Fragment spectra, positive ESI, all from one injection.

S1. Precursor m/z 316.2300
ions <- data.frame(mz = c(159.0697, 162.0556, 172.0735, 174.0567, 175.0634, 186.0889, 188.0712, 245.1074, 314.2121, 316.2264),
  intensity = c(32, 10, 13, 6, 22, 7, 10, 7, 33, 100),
  ion = c(NA, "C9H8NO2+", NA, "C10H8NO2+", NA, NA, "C11H10NO2+", NA, NA, "C20H30NO2+ (precursor)"))
Result: C20H30NO2+; most likely C20H29NO2 as [M+H]+. No structure assigned. Likely class: Quinolines and derivatives. tR 5.1 min.
Structure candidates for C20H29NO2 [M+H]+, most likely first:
  1-hydroxy-2-undecylquinolin-4-one, CCCCCCCCCCCc1cc(=O)c2ccccc2n1O (0.46)
  3-hydroxy-2-undecyl-1H-quinolin-4-one, CCCCCCCCCCCc1[nH]c2ccccc2c(=O)c1O (0.06)
  2-decyl-1-hydroxy-3-methylquinolin-4-one, CCCCCCCCCCc1c(C)c(=O)c2ccccc2n1O (0.04)
  other (0.44)

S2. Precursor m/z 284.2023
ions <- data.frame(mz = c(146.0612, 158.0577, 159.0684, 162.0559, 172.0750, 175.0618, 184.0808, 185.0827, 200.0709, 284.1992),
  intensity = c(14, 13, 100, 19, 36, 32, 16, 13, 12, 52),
  ion = c("C9H8NO+", NA, NA, NA, "C11H10NO+", NA, NA, NA, NA, "C19H26NO+ (precursor)"))
Result: C19H26NO+; most likely C19H25NO as [M+H]+. No structure assigned. Likely class: Quinolines and derivatives. tR 4.6 min.
Structure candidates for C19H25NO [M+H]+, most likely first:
  3-methyl-2-[(E)-non-2-enyl]-1H-quinolin-4-one, CCCCCCC=CCc1[nH]c2ccccc2c(=O)c1C (0.07)
  3-methyl-2-[(E)-non-1-enyl]-1H-quinolin-4-one, CCCCCCCC=Cc1[nH]c2ccccc2c(=O)c1C (0.03)
  other (0.90)

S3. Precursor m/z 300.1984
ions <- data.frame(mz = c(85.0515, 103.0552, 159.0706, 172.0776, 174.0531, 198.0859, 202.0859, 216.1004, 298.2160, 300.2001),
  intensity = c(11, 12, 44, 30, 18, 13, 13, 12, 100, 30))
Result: The ion is C19H26NO2+. A better scan would help confirm this. Some main peaks are unassigned, so the spectrum may be mixed. tR 4.4 min.

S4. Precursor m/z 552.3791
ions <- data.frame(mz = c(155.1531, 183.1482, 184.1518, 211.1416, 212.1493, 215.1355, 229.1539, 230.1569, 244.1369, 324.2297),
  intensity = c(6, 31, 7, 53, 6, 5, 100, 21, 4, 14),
  ion = c("C9H19N2+", "C10H19N2O+", NA, NA, "C9H18N5O+", NA, "C11H21N2O3+", NA, NA, "C17H30N3O3+"))
Result: C28H50N5O6+; most likely C28H49N5O6 as [M+H]+. No structure assigned. tR 3.0 min.
Structure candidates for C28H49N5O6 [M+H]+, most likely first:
  CC(C)CC(N)C(=O)N1CCCC1C(=O)NC(CC(C)C)C(=O)N1CCCC1C(=O)NC(CC(C)C)C(=O)O (0.15)
  CCC(C)C(N)C(=O)N1CCCC1C(=O)NC(C(=O)N1CCCC1C(=O)NC(C(=O)O)C(C)CC)C(C)CC (in silico) (0.03)
  other (0.82)

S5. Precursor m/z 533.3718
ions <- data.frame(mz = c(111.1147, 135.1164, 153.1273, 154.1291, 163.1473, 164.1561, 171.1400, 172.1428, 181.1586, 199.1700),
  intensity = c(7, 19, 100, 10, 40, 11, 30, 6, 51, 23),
  ion = c(NA, "C10H15+", "C10H17O+", NA, "C12H19+", NA, "C10H19O2+", NA, "C12H21O+", "C12H23O2+"))
Result: Tentatively CCCCCCCCCC(CC(=O)OC(CCCCCCC)CC(=O)O)OC1OC(C)C(O)C(O)C1O or a related isomer (C28H52O9, [M+H]+). Likely class: Fatty Acyls. tR 5.8 min.
Structure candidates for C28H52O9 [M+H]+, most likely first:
  CCCCCCCCCC(CC(=O)OC(CCCCCCC)CC(=O)O)OC1OC(C)C(O)C(O)C1O (0.26)
  CCCCCCCCCC(CC(=O)O)OC(=O)CC(CCCCCCC)OC1OC(C)C(O)C(O)C1O (0.18)
  other (0.56)

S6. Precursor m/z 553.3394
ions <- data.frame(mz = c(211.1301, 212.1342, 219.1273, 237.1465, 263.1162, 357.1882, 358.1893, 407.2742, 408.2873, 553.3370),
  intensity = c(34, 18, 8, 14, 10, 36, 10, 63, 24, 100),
  ion = c("C10H20NaO3+", NA, NA, NA, NA, NA, NA, "C22H40NaO5+", NA, "C28H50NaO9+ (precursor)"))
Result: C28H50NaO9+; most likely C28H50O9 as [M+Na]+. No structure assigned. Likely class: Fatty Acyls. A better scan would help confirm this. tR 5.5 min.
Structure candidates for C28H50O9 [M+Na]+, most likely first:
  CCCCCCC=CCC(CC(=O)OC(CCCCCCC)CC(=O)O)OC1OC(C)C(O)C(O)C1O (0.09)
  CCCCCCCC=CC(CC(=O)O)OC(=O)CC(CCCCCCC)OC1OC(C)C(O)C(O)C1O (in silico) (0.09)
  other (0.82)

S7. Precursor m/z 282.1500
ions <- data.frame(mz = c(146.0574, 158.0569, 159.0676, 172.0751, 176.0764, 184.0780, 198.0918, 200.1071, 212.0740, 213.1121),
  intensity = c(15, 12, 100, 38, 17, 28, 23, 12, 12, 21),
  ion = c(NA, NA, NA, "C11H10NO+", NA, NA, "C13H12NO+", "C13H14NO+", NA, NA))
Result: Best ion formula, uncertain: C18H20NO2+. A better scan would help confirm this. tR 4.4 min.

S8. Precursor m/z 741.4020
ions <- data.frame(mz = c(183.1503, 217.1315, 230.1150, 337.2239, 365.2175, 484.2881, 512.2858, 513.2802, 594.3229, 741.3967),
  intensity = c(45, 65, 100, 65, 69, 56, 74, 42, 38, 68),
  ion = c("C10H19N2O+", NA, NA, NA, NA, NA, NA, NA, NA, "C36H53N8O9+ (precursor)"))
Result: Tentatively CCC(C)C(NC(=O)C1CCCN1C(=O)CNC(=O)C1CCCN1C(=O)C(N)Cc1ccccc1)C(=O)N1CCCC1C(=O)NC(CC(N)=O)C(=O)O or a related isomer (C36H52N8O9, [M+H]+). tR 2.7 min.
Structure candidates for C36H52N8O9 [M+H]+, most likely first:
  CCC(C)C(NC(=O)C1CCCN1C(=O)CNC(=O)C1CCCN1C(=O)C(N)Cc1ccccc1)C(=O)N1CCCC1C(=O)NC(CC(N)=O)C(=O)O (0.61)
  CC(C)CC(NC(=O)C1CCCN1C(=O)CNC(=O)C1CCCN1C(=O)C(N)Cc1ccccc1)C(=O)N1CCCC1C(=O)NC(CC(N)=O)C(=O)O (in silico) (0.03)
  other (0.36)

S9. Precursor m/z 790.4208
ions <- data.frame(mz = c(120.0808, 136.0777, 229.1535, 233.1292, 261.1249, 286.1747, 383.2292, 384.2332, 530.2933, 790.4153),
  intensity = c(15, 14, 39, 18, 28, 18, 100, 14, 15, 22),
  ion = c("C8H10N+", NA, "C11H21N2O3+", "C13H17N2O2+", NA, NA, NA, NA, NA, "C41H56N7O9+ (precursor)"))
Result: Tentatively CCC(C)C(NC(=O)C1CCCN1C(=O)CNC(=O)C1CCCN1C(=O)C(Cc1ccccc1)NC(=O)C1CCCN1C(=O)C(N)Cc1ccc(O)cc1)C(=O)O or a related isomer (C41H55N7O9, [M+H]+). tR 3.0 min.
Structure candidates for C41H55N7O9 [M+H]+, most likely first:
  CCC(C)C(NC(=O)C1CCCN1C(=O)CNC(=O)C1CCCN1C(=O)C(Cc1ccccc1)NC(=O)C1CCCN1C(=O)C(N)Cc1ccc(O)cc1)C(=O)O (0.70)
  other (0.30)

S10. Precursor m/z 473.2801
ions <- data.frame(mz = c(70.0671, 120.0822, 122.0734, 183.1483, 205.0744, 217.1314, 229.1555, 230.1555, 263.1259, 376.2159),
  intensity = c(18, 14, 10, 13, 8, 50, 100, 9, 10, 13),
  ion = c(NA, "C8H10N+", NA, "C10H19N2O+", NA, NA, "C11H21N2O3+", "C15H20NO+", "C15H19O4+", NA))
Result: C25H37N4O5+; most likely C25H36N4O5 as [M+H]+. No structure assigned. Likely class: Polypeptides. A better scan would help confirm this. tR 2.8 min.
Structure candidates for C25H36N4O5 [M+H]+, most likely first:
  CCC(C)C(NC(=O)C1CCCN1C(=O)C(Cc1ccccc1)NC(=O)C1CCCN1)C(=O)O (in silico) (0.15)
  CC(C)CC(NC(=O)C1CCCN1C(=O)C(Cc1ccccc1)NC(=O)C1CCCN1)C(=O)O (in silico) (0.03)
  other (0.82)

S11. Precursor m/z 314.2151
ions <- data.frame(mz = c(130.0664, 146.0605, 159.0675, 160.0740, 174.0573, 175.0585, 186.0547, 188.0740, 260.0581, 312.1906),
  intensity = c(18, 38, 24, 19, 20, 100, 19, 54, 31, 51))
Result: Best ion formula, uncertain: C20H28NO2+. A better scan would help confirm this. tR 6.9 min.

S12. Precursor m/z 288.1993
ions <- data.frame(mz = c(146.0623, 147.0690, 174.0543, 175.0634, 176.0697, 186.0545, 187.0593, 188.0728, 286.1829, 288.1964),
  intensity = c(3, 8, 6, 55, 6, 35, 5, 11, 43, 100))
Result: Probably not a sample metabolite as such: calcium adduct ion, CaC17H30N+. tR 5.3 min.

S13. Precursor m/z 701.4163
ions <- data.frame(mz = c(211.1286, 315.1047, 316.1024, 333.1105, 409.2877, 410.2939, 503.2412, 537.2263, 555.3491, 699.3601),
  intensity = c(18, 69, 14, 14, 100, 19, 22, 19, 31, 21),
  ion = c("C10H20NaO3+", NA, NA, NA, "C22H42NaO5+", NA, "C22H40NaO11+", NA, "C28H52NaO9+", NA))
Result: C34H62NaO13+; most likely C34H62O13 as [M+Na]+. No structure assigned. A better scan would help confirm this. tR 5.4 min.
Structure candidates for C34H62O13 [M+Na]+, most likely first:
  CCCCCCCCCC(CC(=O)O)OC(=O)CC(CCCCCCC)OC1OC(C)C(O)C(O)C1OC1OC(C)C(O)C(O)C1O (0.28)
  other (0.72)

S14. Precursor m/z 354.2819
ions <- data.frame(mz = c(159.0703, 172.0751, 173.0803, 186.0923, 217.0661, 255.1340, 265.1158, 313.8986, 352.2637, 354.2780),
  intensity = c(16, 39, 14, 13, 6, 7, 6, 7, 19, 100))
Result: Best ion formula, uncertain: C24H36NO+. A better scan would help confirm this. tR 5.8 min.

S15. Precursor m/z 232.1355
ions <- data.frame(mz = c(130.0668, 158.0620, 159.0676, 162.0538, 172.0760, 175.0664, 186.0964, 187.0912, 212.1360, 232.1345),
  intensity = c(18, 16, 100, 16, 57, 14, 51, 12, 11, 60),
  ion = c("C9H8N+", NA, NA, "C9H8NO2+", "C11H10NO+", NA, NA, NA, NA, "C14H18NO2+ (precursor)"))
Result: C14H18NO2+; most likely C14H17NO2 as [M+H]+. No structure assigned. tR 3.4 min.

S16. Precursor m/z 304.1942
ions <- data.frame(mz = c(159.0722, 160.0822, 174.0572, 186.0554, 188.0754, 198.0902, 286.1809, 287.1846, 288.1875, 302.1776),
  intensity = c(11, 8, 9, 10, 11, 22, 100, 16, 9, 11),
  ion = c(NA, NA, NA, NA, NA, NA, "C18H24NO2+", NA, NA, NA))
Result: Best ion formula, uncertain: C18H26NO3+. Likely class: Quinolines and derivatives. A better scan would help confirm this. tR 4.0 min.

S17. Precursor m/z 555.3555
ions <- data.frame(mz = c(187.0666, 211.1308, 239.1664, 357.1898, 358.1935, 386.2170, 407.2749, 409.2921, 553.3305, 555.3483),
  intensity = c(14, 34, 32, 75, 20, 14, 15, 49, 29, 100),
  ion = c(NA, NA, "C14H23O3+", NA, NA, NA, "C22H40NaO5+", "C22H42NaO5+", NA, "C28H52NaO9+ (precursor)"))
Result: Tentatively CCCCCCCCCC(CC(=O)O)OC(=O)CC(CCCCCCC)OC1OC(C)C(O)C(O)C1O or a related isomer (C28H52O9, [M+Na]+). A better scan would help confirm this. tR 5.6 min.
Structure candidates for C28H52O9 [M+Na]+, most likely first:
  CCCCCCCCCC(CC(=O)O)OC(=O)CC(CCCCCCC)OC1OC(C)C(O)C(O)C1O (0.34)
  CCCCCCCCCC(CC(=O)OC(CCCCCCC)CC(=O)O)OC1OC(C)C(O)C(O)C1O (0.11)
  other (0.55)

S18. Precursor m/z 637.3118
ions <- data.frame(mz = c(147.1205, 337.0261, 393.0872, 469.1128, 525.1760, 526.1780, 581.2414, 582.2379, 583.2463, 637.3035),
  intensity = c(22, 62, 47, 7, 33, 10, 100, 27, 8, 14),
  ion = c(NA, NA, "C15H23O8P2+", "C21H27O8P2+", "C25H35O8P2+", NA, "C29H43O8P2+", NA, NA, "C33H51O8P2+ (precursor)"))
Result: Best ion formula, uncertain: C33H51O8P2+. tR 6.2 min.
Structure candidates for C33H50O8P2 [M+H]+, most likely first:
  CC(C)(C)c1ccc(OP2(=O)OCC3(CO2)COP(=O)(Oc2ccc(C(C)(C)C)cc2C(C)(C)C)OC3)c(C(C)(C)C)c1 (0.47)
  other (0.53)

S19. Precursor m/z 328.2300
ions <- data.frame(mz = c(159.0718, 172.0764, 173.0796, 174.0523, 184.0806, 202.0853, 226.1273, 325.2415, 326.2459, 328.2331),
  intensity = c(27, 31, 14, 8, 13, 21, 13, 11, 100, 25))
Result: Best ion formula, uncertain: C21H30NO2+. A better scan would help confirm this. Some main peaks are unassigned, so the spectrum may be mixed. tR 5.1 min.

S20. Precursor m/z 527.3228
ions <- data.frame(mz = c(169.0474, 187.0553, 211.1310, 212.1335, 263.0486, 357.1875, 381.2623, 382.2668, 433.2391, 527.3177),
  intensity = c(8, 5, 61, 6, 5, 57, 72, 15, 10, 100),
  ion = c("C6H10NaO4+", NA, NA, NA, NA, NA, NA, NA, NA, "C26H48NaO9+ (precursor)"))
Result: Likely Rha-C10-C10, CCCCCCCC(CC(=O)O)OC(=O)CC(CCCCCCC)OC1OC(C)C(O)C(O)C1O or a close isomer (C26H48O9, [M+Na]+). Likely class: Fatty Acyls. tR 5.0 min.
Structure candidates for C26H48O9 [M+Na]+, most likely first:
  Rha-C10-C10, CCCCCCCC(CC(=O)O)OC(=O)CC(CCCCCCC)OC1OC(C)C(O)C(O)C1O (0.77)
  other (0.23)

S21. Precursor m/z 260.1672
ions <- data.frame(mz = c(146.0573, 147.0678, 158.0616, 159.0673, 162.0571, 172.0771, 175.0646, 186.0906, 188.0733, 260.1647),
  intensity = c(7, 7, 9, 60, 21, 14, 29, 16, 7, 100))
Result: Probably not a sample metabolite as such: calcium adduct ion, CaC15H26N+. tR 3.5 min.

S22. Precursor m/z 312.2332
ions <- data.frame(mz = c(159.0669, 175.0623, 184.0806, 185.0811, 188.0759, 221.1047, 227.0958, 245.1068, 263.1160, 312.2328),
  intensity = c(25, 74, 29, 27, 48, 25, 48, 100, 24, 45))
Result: Best ion formula, uncertain: C21H30NO+. A better scan would help confirm this. Some main peaks are unassigned, so the spectrum may be mixed. tR 5.1 min.

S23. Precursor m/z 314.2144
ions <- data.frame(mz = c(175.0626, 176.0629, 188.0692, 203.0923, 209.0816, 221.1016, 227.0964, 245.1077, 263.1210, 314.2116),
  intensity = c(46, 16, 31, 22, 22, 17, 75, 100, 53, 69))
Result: Best ion formula, uncertain: C20H28NO2+. Some main peaks are unassigned, so the spectrum may be mixed. tR 5.3 min.

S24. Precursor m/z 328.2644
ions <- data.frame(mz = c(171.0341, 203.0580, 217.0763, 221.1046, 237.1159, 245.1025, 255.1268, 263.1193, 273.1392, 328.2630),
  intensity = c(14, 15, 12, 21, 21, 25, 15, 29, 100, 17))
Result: The ion is C22H34NO+. A better scan would help confirm this. Some main peaks are unassigned, so the spectrum may be mixed. tR 5.8 min.

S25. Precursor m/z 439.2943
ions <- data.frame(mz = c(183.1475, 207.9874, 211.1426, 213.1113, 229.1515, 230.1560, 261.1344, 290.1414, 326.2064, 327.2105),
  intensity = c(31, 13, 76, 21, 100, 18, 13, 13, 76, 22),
  ion = c("C10H19N2O+", NA, "C11H19N2O2+", NA, NA, NA, NA, NA, "C16H28N3O4+", NA))
Result: C22H39N4O5+; most likely C22H38N4O5 as [M+H]+. No structure assigned. Likely class: Polypeptides. A better scan would help confirm this. tR 2.8 min.

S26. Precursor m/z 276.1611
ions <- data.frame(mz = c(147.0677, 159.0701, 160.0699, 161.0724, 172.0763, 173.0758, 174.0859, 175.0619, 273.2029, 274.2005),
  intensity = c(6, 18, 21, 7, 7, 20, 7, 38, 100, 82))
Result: Best ion formula, uncertain: C16H22NO3+. Some main peaks are unassigned, so the spectrum may be mixed. tR 4.5 min.

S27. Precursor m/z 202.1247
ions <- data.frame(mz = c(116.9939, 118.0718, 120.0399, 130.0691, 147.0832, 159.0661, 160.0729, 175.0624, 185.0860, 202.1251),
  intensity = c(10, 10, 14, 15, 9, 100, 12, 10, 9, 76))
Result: C13H16NO+; most likely C13H15NO as [M+H]+. No structure assigned. A better scan would help confirm this. tR 2.8 min.
Structure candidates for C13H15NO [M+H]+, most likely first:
  2-butyl-1H-quinolin-4-one, CCCCc1cc(=O)c2ccccc2[nH]1 (0.46)
  other (0.54)

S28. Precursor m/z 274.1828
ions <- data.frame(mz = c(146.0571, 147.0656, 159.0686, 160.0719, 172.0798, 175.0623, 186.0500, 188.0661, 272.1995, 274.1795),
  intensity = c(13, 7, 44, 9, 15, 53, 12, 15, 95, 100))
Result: Best ion formula, uncertain: C17H24NO2+. A better scan would help confirm this. tR 4.8 min.

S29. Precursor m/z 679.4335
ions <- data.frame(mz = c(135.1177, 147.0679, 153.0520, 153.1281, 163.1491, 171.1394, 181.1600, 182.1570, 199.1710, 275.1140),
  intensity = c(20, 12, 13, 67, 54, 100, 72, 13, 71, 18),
  ion = c("C10H15+", NA, NA, "C10H17O+", "C12H19+", "C10H19O2+", "C12H21O+", NA, "C12H23O2+", "C12H19O7+"))
Result: Tentatively CCCCCCCCCC(CC(=O)OC(CCCCCCC)CC(=O)O)OC1OC(C)C(O)C(O)C1OC1OC(C)C(O)C(O)C1O or a related isomer (C34H62O13, [M+H]+). Likely class: Fatty Acyls. tR 5.4 min.
Structure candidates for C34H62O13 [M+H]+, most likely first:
  CCCCCCCCCC(CC(=O)OC(CCCCCCC)CC(=O)O)OC1OC(C)C(O)C(O)C1OC1OC(C)C(O)C(O)C1O (0.17)
  CCCCCCCCCC(CC(=O)O)OC(=O)CC(CCCCCCC)OC1OC(C)C(O)C(O)C1OC1OC(C)C(O)C(O)C1O (0.14)
  other (0.69)

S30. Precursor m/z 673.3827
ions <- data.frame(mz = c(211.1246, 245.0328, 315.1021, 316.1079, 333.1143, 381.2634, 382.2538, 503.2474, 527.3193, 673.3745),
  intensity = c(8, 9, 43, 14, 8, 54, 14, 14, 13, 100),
  ion = c(NA, NA, NA, NA, NA, NA, NA, NA, "C26H48NaO9+", "C32H58NaO13+ (precursor)"))
Result: Best ion formula, uncertain: C32H58NaO13+. A better scan would help confirm this. tR 4.8 min.
Structure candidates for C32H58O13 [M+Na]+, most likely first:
  Rha-Rha-C10-C10, CCCCCCCC(CC(=O)O)OC(=O)CC(CCCCCCC)OC1OC(C)C(O)C(O)C1OC1OC(C)C(O)C(O)C1O (0.27)
  CCCCCCCC(CC(=O)O)OC(=O)CC(CCCCCCC)OC1OC(C)C(O)C(OC2OC(C)C(O)C(O)C2O)C1O (0.10)
  CCCCCC(C)C(CC(=O)O)OC(=O)CC(OC1OC(C)C(O)C(O)C1OC1OC(C)C(O)C(O)C1O)C(C)CCCCC (0.07)
  other (0.56)

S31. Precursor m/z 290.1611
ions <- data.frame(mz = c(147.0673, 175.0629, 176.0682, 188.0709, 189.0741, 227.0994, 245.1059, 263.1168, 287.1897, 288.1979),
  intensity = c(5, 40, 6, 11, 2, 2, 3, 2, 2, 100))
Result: Best ion formula, uncertain: C14H20N5O2+. Some main peaks are unassigned, so the spectrum may be mixed. tR 5.2 min.

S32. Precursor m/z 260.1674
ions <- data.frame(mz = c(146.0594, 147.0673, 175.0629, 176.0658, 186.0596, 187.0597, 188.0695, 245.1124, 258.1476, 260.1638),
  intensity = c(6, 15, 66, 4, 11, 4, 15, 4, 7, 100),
  ion = c("C9H8NO+", NA, NA, NA, NA, NA, "C11H10NO2+", NA, NA, "C16H22NO2+ (precursor)"))
Result: [M+H]+ of C16H21NO2; best candidate, uncertain: 2-heptyl-3-hydroxy-4(1H)-Quinolone, CCCCCCCc1nc2ccccc2c(O)c1O. tR 5.5 min.
Structure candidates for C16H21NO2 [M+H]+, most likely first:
  2-heptyl-3-hydroxy-4(1H)-Quinolone, CCCCCCCc1nc2ccccc2c(O)c1O (0.51)
  other (0.49)

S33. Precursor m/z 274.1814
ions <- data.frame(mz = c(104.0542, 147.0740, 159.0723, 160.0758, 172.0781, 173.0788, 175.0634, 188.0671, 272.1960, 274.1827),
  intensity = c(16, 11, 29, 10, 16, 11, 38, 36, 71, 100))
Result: Best ion formula, uncertain: C17H24NO2+. A better scan would help confirm this. Some main peaks are unassigned, so the spectrum may be mixed. tR 7.0 min.

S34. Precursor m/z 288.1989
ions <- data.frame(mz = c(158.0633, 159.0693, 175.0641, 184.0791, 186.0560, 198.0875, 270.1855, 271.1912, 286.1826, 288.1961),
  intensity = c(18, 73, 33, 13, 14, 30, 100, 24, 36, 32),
  ion = c(NA, NA, NA, NA, NA, NA, "C18H24NO+", NA, NA, "C18H26NO2+ (precursor)"))
Result: Best ion formula, uncertain: C18H26NO2+. A better scan would help confirm this. tR 3.8 min.

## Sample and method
Organism: Pseudomonas aeruginosa
MS platform: microTOF LC
Sample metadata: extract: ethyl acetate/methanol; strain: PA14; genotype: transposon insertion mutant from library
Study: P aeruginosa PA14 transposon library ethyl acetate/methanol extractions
Tags: proteomics
Repository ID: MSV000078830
